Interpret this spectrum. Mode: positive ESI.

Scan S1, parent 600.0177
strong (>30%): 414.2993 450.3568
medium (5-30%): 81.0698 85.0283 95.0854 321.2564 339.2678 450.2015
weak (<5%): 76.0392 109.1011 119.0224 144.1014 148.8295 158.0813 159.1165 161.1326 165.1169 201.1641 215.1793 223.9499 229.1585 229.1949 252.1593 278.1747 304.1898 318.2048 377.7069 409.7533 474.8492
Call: Fragments with one fitting formula: 95.0854 C7H11+, 85.0283 C4H5O2+, 81.0698 C6H9+. Formula: undetermined. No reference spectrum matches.
